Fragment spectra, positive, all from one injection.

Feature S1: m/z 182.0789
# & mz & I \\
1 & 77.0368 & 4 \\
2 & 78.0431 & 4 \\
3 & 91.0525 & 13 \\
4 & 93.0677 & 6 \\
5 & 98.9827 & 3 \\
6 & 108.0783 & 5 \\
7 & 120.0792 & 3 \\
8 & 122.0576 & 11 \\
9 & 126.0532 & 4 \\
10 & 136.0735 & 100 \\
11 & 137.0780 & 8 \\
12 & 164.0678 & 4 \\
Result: Mass differences fit CH2O2 to 136.0735, C2H4O2 to 122.0576. Small ions: 91.0525 C7H7+. Elutes at 204 s.

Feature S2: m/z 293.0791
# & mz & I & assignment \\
1 & 121.0632 & 3 &  \\
2 & 146.0759 & 3 &  \\
3 & 166.0836 & 3 &  \\
4 & 195.0791 & 8 & C14H11O+ \\
5 & 203.0694 & 3 &  \\
6 & 205.0625 & 11 & C15H9O+ \\
7 & 223.0713 & 30 &  \\
8 & 224.0768 & 4 &  \\
9 & 233.0579 & 22 & C16H9O2+ \\
10 & 234.0594 & 8 &  \\
11 & 247.0742 & 9 & C17H11O2+ \\
12 & 250.0448 & 3 &  \\
13 & 251.0684 & 100 & C16H11O3+ \\
14 & 252.0705 & 13 &  \\
Result: Likely formula C18H12O4 ([M+H]+, ion C18H13O4+). Confidence 0.72. Elutes at 212 s.
Possible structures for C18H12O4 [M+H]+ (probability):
CC(=O)Oc1ccc2c3c1C1OC1c1cccc(c1-3)C1OC21 (0.13)
other (0.87)

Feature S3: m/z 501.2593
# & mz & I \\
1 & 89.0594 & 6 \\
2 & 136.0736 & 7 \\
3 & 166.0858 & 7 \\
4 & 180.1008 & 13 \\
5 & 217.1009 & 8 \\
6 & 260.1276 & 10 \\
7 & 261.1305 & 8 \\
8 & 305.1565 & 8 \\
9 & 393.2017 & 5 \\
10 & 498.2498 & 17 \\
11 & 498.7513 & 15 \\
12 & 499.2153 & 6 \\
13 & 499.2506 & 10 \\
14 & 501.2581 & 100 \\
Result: Small ions: 89.0594 C4H9O2+. Elutes at 215 s.

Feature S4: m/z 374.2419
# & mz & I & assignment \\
1 & 136.1091 & 14 &  \\
2 & 160.1095 & 14 & C11H14N+ \\
3 & 180.0995 & 34 & C10H14NO2+ \\
4 & 194.1157 & 44 & C11H16NO2+ \\
5 & 206.1156 & 94 & C12H16NO2+ \\
6 & 207.1190 & 9 &  \\
7 & 220.1303 & 50 & C13H18NO2+ \\
8 & 232.1308 & 100 & C14H18NO2+ \\
9 & 233.1337 & 15 &  \\
10 & 249.1575 & 94 & C14H21N2O2+ \\
11 & 250.1620 & 12 &  \\
12 & 357.2135 & 10 & C21H29N2O3+ \\
13 & 372.2165 & 11 &  \\
14 & 374.2417 & 10 & C21H32N3O3+ precursor \\
Result: Likely formula C21H31N3O3 ([M+H]+, ion C21H32N3O3+). Confidence 0.84. Elutes at 217 s.

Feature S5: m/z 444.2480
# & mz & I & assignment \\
1 & 123.0423 & 16 & C7H7O2+ \\
2 & 126.0888 & 21 &  \\
3 & 150.0529 & 17 & C8H8NO2+ \\
4 & 150.0881 & 14 &  \\
5 & 152.0689 & 26 & C8H10NO2+ \\
6 & 166.0846 & 16 & C9H12NO2+ \\
7 & 168.1003 & 100 & C9H14NO2+ \\
8 & 180.1006 & 22 & C10H14NO2+ \\
9 & 242.1155 & 20 & C15H16NO2+ \\
10 & 293.1848 & 33 & C19H23N3+• \\
11 & 301.1529 & 84 & C17H21N2O3+ \\
12 & 302.1374 & 84 & C17H20NO4+ \\
13 & 317.1471 & 24 & C17H21N2O4+ \\
14 & 444.2472 & 18 & C24H34N3O5+ precursor \\
Result: Best ion formula, uncertain: C24H34N3O5+. Confidence 0.78. Elutes at 219 s.

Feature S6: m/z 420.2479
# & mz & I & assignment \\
1 & 108.0786 & 18 &  \\
2 & 126.0887 & 30 &  \\
3 & 150.0892 & 19 & C9H12NO+ \\
4 & 168.0991 & 41 & C9H14NO2+ \\
5 & 169.1012 & 15 &  \\
6 & 180.1002 & 41 & C10H14NO2+ \\
7 & 194.1021 & 53 & C10H14N2O2+• \\
8 & 249.1586 & 80 & C14H21N2O2+ \\
9 & 250.1591 & 19 &  \\
10 & 277.1534 & 25 & C15H21N2O3+ \\
11 & 293.1492 & 20 & C20H21O2+ \\
12 & 295.1621 & 100 & C15H23N2O4+ \\
13 & 374.2435 & 17 &  \\
14 & 420.2469 & 78 & C22H34N3O5+ precursor \\
Result: Best ion formula, uncertain: C22H34N3O5+. Confidence 0.75. Elutes at 222 s.

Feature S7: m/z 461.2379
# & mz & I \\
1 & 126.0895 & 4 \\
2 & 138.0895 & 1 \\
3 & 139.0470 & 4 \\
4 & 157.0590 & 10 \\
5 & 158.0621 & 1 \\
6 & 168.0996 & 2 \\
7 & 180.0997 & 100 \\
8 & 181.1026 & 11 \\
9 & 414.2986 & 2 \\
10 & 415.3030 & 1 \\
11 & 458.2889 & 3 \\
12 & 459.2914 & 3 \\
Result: Small ions: 157.0590 C6H9N2O3+. Candidate ion formulas, none certain: C23H33N4O6+, score 0.13. Elutes at 224 s.

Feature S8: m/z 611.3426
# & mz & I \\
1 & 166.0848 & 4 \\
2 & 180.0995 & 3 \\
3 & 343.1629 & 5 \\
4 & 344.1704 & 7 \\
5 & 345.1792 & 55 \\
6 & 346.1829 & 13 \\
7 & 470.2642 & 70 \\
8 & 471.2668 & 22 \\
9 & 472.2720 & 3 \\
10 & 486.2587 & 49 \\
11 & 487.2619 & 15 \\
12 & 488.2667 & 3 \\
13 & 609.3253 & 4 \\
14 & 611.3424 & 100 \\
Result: Candidate ion formulas, none certain: C33H47N4O7+, score 0.13. Elutes at 225 s.

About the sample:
Organism or sample type: Homo sapiens
Mass spectrometer: maXis
Preparation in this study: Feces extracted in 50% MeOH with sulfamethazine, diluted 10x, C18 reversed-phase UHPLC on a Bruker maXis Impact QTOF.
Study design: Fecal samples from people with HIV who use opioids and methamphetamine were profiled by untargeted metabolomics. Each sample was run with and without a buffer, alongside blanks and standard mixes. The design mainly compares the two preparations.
Extract: 50% methanol
Material: feces
Clinical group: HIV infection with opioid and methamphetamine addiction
Method: C18 RP-UHPLC, Bruker maXis Impact
Treatment: no buffer
Project: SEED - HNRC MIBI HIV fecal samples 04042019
